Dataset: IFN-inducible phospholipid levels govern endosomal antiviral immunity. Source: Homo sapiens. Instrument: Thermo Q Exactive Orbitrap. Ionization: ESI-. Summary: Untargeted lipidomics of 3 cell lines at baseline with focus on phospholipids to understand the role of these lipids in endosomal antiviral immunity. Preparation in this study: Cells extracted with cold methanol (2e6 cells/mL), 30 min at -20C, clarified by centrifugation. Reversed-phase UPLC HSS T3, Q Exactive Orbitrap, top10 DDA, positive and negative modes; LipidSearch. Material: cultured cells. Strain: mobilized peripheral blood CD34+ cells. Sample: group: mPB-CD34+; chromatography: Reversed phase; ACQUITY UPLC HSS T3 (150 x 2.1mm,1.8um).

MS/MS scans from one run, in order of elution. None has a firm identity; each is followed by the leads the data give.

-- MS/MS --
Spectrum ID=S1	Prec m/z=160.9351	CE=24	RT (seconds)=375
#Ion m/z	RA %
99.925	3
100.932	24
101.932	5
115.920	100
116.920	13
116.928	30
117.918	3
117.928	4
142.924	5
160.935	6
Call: Likely inorganic or metal-containing ion. (p = 0.80) The spectrum may be mixed.

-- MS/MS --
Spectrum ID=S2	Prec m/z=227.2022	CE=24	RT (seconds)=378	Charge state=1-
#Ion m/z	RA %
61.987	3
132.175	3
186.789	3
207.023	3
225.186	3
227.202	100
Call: Composition C14H27O2-; not identified further. This scan alone may not settle the call.

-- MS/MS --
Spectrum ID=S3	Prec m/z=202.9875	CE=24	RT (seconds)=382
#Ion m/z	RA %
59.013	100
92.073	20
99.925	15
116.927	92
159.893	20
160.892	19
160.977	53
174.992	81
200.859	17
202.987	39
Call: Neutral losses: CO to 174.992, C2H2O to 160.977.

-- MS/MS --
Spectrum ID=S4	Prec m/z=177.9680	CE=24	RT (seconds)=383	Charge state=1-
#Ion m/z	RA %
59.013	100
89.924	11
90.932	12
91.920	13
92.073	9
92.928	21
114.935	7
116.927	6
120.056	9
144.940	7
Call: Likely inorganic or metal-containing ion. (p = 0.80)

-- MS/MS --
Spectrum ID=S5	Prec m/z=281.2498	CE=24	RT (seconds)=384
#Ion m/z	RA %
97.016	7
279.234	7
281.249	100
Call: Ion formula probably C18H33O2-.

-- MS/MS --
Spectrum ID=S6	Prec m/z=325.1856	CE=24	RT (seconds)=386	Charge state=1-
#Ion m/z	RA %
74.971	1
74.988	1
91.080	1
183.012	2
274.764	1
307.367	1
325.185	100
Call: Ion formula probably C18H29O3S-. This scan alone may not settle the call.

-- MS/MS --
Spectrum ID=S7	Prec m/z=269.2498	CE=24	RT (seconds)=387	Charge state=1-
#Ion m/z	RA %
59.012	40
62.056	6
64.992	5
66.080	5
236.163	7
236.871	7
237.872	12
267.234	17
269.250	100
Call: Ion C17H33O2-, likely [M-H]- of C17H34O2; structure open. The spectrum may be mixed.

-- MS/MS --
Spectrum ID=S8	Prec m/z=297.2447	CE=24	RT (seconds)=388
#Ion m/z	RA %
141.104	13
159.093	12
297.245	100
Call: Ion formula probably C18H33O3-. This scan alone may not settle the call. The spectrum may be mixed.

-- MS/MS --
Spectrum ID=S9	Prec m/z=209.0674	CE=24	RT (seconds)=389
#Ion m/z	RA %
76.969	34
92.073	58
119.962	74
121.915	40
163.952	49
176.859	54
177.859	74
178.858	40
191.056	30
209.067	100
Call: Likely inorganic or metal-containing ion. This scan alone may not settle the call. (p = 0.78) The spectrum may be mixed.

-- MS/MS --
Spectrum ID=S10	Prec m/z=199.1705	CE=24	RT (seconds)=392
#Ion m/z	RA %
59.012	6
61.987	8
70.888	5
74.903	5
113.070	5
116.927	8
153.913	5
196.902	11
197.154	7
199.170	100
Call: Ion formula probably C12H23O2-.

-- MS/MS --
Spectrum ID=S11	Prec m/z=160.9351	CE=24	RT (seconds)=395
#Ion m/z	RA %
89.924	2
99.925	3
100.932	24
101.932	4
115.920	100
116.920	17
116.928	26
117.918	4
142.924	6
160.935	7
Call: Likely inorganic or metal-containing ion. (p = 0.80) The spectrum may be mixed.

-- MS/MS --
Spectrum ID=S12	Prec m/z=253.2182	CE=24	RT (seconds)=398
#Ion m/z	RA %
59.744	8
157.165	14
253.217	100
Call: Ion formula probably C16H29O2-. This scan alone may not settle the call.

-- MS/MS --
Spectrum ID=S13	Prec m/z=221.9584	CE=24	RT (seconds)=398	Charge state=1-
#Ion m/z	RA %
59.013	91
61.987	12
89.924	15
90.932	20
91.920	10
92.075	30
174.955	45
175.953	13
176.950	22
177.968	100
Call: Likely inorganic or metal-containing ion. (p = 0.80)

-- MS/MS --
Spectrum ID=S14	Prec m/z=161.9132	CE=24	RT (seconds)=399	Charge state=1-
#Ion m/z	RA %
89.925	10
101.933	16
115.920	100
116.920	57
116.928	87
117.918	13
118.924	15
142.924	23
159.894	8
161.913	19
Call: Likely inorganic or metal-containing ion. (p = 0.80)

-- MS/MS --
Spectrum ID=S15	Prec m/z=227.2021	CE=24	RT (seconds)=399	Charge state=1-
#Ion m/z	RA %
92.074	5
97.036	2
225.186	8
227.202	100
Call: Composition C14H27O2-; not identified further. This scan alone may not settle the call.
